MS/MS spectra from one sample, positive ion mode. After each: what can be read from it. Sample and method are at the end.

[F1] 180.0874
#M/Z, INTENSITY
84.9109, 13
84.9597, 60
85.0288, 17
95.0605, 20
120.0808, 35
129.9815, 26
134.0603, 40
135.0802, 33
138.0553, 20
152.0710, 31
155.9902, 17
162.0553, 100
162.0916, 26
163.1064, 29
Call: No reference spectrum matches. No confident formula. Fragments with one fitting formula: 120.0808 C8H10N+, 95.0605 C5H7N2+. Often a marker: 120.0808 (phenylalanine immonium); isomers are possible. Retention time: 8.1 min.

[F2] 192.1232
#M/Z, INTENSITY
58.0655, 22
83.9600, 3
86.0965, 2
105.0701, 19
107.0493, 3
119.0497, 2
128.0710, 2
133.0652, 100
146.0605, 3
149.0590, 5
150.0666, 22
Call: Ion formula probably C8H18NO4+. The call may need more than this one scan. Retention time: 8.1 min.

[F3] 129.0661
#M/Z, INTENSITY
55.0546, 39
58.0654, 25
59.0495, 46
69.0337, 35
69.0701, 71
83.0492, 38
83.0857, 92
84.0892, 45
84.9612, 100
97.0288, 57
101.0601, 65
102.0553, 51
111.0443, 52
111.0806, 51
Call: The ion is C5H9N2O2+. Retention time: 8.1 min.

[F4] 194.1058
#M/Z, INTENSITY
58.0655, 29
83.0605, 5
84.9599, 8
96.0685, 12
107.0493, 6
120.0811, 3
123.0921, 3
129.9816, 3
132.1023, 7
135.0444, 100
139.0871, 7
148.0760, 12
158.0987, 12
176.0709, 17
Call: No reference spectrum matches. No confident formula. Fragments with one fitting formula: 139.0871 C7H11N2O+, 58.0655 C3H8N+. Retention time: 8.2 min.

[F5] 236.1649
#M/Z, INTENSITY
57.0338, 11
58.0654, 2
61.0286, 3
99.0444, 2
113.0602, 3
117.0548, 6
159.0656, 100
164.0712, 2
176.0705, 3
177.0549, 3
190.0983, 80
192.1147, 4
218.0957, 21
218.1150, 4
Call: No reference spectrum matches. No confident formula. Fragments with one fitting formula: 57.0338 C3H5O+. Retention time: 8.2 min.

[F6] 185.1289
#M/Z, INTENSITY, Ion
72.0446, 22, C3H6NO+ (loss of C6H11NO)
97.0654, 23, C6H9O+ (loss of C3H8N2O)
107.0858, 18, C8H11+ (loss of CH6N2O2)
108.9617, 17, 
111.0444, 100, C6H7O2+ (loss of C3H10N2)
121.0650, 18, C8H9O+ (loss of CH8N2O)
121.1015, 20, 
123.0443, 30, 
125.0602, 20, C7H9O2+ (loss of C2H8N2)
137.0601, 34, 
149.0429, 14, 
149.0605, 37, 
167.0543, 34, 
185.1293, 51, precursor
Call: Ion formula probably C9H17N2O2+. Confidence 0.89. Retention time: 8.2 min.

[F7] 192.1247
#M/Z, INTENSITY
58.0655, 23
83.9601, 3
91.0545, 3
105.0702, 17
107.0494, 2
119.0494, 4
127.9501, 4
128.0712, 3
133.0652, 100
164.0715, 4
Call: The ion is C9H14N5+. A better scan would help confirm this. Retention time: 8.2 min.

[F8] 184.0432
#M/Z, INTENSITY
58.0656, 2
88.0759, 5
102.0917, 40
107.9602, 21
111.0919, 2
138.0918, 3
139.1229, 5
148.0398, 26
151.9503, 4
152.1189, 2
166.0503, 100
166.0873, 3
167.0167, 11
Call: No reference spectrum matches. No confident formula. Neutral losses: NH3 to 167.0167. Retention time: 8.2 min.

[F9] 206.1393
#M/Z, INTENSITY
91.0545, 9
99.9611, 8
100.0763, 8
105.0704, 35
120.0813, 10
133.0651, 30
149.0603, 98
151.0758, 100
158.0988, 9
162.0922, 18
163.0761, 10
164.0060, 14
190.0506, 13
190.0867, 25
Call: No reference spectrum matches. No confident formula. Fragments with one fitting formula: 100.0763 C5H10NO+. Retention time: 8.2 min.

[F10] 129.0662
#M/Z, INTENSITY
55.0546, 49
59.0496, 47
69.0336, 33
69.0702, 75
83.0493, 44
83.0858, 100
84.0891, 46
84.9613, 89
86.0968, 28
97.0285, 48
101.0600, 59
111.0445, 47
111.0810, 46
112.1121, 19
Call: The ion is C5H9N2O2+. Retention time: 8.2 min.

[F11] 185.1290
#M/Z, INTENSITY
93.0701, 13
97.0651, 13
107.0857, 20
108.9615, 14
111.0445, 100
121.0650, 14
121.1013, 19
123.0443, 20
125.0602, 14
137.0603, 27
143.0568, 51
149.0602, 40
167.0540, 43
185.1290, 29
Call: Ion formula probably C9H17N2O2+. Retention time: 8.2 min.

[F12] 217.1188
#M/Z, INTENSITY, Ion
55.0543, 7, C4H7+ (loss of C5H10N2O4)
83.0495, 13, C5H7O+ (loss of C4H10N2O3)
89.0599, 13, C4H9O2+ (loss of C5H8N2O2)
97.1011, 5, C7H13+ (loss of C2H4N2O4)
101.0599, 13, C5H9O2+ (loss of C4H8N2O2)
111.0443, 58, C6H7O2+ (loss of C3H10N2O2)
125.0957, 6, C8H13O+ (loss of CH4N2O3)
127.0749, 5, C7H11O2+ (loss of C2H6N2O2)
129.0549, 17, C6H9O3+ (loss of C3H8N2O)
141.0181, 5, 
155.0707, 100, C8H11O3+ (loss of CH6N2O)
173.0814, 70, C8H13O4+ (loss of CH4N2)
181.0498, 15, 
199.0971, 5, 
Call: Ion formula probably C9H17N2O4+. A better scan would help confirm this. Confidence 0.82. Retention time: 8.2 min.

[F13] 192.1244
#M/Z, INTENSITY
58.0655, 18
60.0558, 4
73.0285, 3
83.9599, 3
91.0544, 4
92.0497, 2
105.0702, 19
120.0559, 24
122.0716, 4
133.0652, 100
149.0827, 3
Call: Ion formula probably C9H14N5+. A better scan would help confirm this. Retention time: 8.3 min.

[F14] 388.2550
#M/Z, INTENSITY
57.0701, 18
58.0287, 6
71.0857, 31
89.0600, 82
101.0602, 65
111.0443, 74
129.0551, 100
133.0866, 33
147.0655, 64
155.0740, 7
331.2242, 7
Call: Likely magnesium adduct ion: MgC18H38NO6+. Confidence 0.58. Retention time: 8.3 min.

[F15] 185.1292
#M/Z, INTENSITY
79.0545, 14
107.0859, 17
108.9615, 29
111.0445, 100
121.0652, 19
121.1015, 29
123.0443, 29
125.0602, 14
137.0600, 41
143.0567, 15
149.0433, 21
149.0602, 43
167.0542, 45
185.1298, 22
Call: Ion formula probably C9H17N2O2+. Retention time: 8.3 min.

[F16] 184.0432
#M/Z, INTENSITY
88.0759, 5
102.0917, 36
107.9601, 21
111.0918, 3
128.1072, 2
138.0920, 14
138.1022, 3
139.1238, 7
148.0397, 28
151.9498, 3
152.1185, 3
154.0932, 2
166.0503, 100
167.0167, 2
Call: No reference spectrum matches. No confident formula. Retention time: 8.3 min.

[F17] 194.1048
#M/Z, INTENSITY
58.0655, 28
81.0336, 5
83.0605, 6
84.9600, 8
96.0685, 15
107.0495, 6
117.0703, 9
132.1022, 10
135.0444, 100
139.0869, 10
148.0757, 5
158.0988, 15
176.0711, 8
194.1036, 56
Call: Ion formula probably C8H12N5O+. A better scan would help confirm this. Retention time: 8.4 min.

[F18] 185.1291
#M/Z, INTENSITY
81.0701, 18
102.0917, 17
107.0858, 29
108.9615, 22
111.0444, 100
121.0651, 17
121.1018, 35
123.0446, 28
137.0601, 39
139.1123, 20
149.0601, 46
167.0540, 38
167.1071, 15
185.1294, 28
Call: Ion formula probably C9H17N2O2+. Retention time: 8.4 min.

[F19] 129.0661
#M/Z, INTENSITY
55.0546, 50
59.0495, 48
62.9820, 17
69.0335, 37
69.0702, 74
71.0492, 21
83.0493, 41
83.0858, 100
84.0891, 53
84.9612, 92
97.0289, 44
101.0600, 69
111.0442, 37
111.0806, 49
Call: The ion is C5H9N2O2+. Retention time: 8.4 min.

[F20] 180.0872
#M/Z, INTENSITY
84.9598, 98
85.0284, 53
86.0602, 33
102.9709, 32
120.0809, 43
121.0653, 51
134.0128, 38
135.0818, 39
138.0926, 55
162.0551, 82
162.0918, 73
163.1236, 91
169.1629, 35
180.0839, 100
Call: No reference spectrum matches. No confident formula. Fragments with one fitting formula: 86.0602 C4H8NO+. Retention time: 8.4 min.

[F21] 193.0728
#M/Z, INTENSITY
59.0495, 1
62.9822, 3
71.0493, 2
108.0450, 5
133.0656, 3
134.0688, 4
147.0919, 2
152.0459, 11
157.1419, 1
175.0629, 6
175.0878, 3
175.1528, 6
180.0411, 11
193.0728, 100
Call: Ion formula probably C8H9N4O2+. Retention time: 8.4 min.

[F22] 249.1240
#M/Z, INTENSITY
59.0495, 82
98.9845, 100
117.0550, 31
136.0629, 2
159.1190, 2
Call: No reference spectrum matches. No confident formula. Fragments with one fitting formula: 117.0550 C5H9O3+, 59.0495 C3H7O+. Retention time: 8.4 min.

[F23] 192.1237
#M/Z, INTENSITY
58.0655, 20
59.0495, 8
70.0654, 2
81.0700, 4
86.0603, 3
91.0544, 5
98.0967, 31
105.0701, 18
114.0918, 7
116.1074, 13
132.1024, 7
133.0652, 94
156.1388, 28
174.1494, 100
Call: Ion formula probably C8H18NO4+. The call may need more than this one scan. Retention time: 8.4 min.

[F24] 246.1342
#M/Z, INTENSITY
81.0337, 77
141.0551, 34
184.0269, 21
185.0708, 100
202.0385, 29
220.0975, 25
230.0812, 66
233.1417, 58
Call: Ion formula probably C11H20NO5+. A better scan would help confirm this. Much of the strong signal is not assigned to this ion. Retention time: 8.4 min.

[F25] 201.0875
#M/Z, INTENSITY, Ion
55.0546, 8, C4H7+ (loss of C4H6N2O4)
70.0290, 13, C3H4NO+ (loss of C5H9NO3)
81.0701, 12, C6H9+ (loss of C2H4N2O4)
95.0498, 8, C6H7O+ (loss of C2H6N2O3)
95.0857, 19, C7H11+ (loss of CH2N2O4)
99.0448, 8, C5H7O2+ (loss of C3H6N2O2)
105.0707, 7, 
109.1017, 9, 
114.0554, 100, C5H8NO2+ (loss of C3H5NO2)
123.0807, 20, 
137.0967, 15, 
141.0552, 32, C7H9O3+ (loss of CH4N2O)
151.0755, 11, 
183.1021, 14, 
Call: C8H13N2O4+; most likely C8H12N2O4 as [M+H]+. No structure assigned. Confidence 0.76. Retention time: 8.4 min.

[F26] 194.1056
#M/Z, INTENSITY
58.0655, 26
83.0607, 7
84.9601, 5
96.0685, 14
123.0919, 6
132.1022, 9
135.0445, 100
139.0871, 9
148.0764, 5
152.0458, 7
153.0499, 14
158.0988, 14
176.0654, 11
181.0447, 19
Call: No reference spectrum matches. No confident formula. Fragments with one fitting formula: 139.0871 C7H11N2O+, 123.0919 C7H11N2+, 83.0607 C4H7N2+, 58.0655 C3H8N+. Retention time: 8.4 min.

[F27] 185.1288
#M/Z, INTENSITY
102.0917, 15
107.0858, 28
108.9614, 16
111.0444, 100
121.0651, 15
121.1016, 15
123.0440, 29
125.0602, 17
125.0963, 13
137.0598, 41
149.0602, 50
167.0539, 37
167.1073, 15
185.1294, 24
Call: Ion formula probably C9H17N2O2+. Retention time: 8.4 min.

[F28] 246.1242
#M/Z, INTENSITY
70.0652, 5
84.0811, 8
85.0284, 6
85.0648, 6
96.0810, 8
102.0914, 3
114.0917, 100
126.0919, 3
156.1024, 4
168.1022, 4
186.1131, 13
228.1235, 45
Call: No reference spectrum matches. No confident formula. Fragments with one fitting formula: 114.0917 C6H12NO+, 96.0810 C6H10N+, 85.0648 C5H9O+, 85.0284 C4H5O2+, 84.0811 C5H10N+, 70.0652 C4H8N+. Retention time: 8.5 min.

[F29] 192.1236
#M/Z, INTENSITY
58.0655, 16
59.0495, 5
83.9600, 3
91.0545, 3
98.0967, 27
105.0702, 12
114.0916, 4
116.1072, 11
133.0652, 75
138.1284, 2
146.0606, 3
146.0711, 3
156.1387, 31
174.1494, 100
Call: Ion formula probably C8H18NO4+. The call may need more than this one scan. Retention time: 8.5 min.

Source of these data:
MS platform: Q Exactive
Preparation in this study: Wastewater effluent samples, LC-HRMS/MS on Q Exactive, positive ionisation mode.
Material: wastewater effluent
Method: positive mode LC-MS/MS Q Exactive
Data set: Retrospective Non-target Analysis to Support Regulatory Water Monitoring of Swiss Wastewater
